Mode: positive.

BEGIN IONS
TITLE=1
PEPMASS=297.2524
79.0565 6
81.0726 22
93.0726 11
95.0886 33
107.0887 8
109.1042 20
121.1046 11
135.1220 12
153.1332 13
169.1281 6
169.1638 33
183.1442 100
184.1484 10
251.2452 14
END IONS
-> Precursor loses CH2O2 to 251.2452. Elutes at 425 s.

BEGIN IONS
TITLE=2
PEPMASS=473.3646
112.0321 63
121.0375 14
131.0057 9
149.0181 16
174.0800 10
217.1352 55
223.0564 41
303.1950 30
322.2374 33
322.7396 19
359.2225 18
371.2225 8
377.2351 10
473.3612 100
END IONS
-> Ion formula probably C30H49O4+. This scan alone may not settle the call. Elutes at 427 s.

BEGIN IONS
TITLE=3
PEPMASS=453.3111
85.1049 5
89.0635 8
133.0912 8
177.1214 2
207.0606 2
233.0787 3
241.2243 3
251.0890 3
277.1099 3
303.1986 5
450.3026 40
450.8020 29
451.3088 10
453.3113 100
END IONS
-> Ion formula probably C22H45O9+. The call may need more than this one scan. Elutes at 432 s.

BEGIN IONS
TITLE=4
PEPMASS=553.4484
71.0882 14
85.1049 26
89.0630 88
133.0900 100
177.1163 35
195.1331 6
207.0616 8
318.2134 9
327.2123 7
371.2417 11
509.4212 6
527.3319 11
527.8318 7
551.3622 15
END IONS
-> Ion formula probably C28H61N2O8+. Another ion of the same compound would help confirm this. Much of the strong signal is not assigned to this ion. Elutes at 440 s.

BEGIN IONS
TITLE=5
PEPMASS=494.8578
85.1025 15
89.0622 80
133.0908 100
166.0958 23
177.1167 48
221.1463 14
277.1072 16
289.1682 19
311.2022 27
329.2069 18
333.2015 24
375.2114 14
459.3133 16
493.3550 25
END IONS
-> By mass alone: 85.1025 C6H13+. Elutes at 441 s.

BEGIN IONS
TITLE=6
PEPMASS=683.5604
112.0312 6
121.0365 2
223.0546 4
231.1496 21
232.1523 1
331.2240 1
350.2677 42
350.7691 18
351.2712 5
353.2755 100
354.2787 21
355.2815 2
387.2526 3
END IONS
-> Ranked ion formulas (unconfirmed): C39H75N2O7+ 0.14. Elutes at 471 s.

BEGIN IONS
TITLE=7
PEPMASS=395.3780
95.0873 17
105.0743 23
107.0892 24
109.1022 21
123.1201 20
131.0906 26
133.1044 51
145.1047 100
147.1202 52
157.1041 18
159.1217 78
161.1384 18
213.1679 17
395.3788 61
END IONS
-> By mass alone: 109.1022 C8H13+. Elutes at 474 s.

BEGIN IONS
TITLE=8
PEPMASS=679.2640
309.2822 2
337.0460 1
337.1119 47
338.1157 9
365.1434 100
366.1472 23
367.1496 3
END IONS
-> Ranked ion formulas (unconfirmed): C33H43O15+ 0.36. Elutes at 508 s.

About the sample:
Organism or sample type: Homo sapiens
Acquired on: maXis
Preparation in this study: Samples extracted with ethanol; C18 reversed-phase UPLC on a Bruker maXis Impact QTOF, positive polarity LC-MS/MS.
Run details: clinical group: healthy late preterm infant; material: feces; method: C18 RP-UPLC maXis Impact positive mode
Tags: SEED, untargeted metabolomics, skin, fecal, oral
